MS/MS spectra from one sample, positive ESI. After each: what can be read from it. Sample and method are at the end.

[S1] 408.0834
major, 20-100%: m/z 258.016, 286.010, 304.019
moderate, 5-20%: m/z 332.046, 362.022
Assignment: Tentative formulas, best first: C17H18N3O7S+ 0.43. It comes off at 21 s.

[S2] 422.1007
major, 20-100%: m/z 286.025, 318.050, 422.097
moderate, 5-20%: m/z 258.028, 340.066, 346.084, 376.055
minor, 0-5%: m/z 114.894, 176.010, 176.065
Assignment: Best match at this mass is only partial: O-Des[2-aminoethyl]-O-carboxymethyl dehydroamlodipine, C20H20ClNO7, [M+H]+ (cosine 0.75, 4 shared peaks). It comes off at 22 s.

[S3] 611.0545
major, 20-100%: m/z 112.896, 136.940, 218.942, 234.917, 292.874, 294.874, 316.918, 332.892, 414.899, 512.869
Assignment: Reads as inorganic or metal-containing ion. It comes off at 24 s.

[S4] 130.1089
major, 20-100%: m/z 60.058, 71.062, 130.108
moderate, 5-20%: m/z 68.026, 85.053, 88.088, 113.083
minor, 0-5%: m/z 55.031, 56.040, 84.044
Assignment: Ion formula probably C4H12N5+. This scan alone may not settle the call. Some main peaks are unassigned, so the spectrum may be mixed. It comes off at 24 s.

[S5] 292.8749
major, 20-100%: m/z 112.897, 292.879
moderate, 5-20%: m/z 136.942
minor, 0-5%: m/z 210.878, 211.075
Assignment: Reads as salt cluster ion (C2H6O6ClPNaK2+). It comes off at 27 s.

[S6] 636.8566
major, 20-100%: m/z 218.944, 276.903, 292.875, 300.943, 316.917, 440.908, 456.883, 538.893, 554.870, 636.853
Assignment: Reads as inorganic or metal-containing ion. This scan alone may not settle the call. It comes off at 28 s.

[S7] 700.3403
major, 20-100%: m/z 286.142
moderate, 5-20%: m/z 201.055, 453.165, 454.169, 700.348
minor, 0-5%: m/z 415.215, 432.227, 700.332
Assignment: Tentative formulas, best first: C42H48F2NO6+ 0.80; C34H55NO12P+ 0.17. The first would be C42H47F2NO6 as [M+H]+. If C42H48F2NO6+: main product ions: 454.169 C25H25FNO6+, 453.165 C30H23F2O2+. It comes off at 41 s.

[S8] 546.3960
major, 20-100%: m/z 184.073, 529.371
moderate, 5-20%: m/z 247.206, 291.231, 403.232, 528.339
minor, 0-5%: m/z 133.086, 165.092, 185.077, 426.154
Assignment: Precursor loses NH3 to 529.371. It comes off at 91 s.

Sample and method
Source: Homo sapiens
Method: positive mode
Material: serum
Treatment: before aromatase inhibitor therapy
Clinical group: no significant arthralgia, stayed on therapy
Time: baseline
Project: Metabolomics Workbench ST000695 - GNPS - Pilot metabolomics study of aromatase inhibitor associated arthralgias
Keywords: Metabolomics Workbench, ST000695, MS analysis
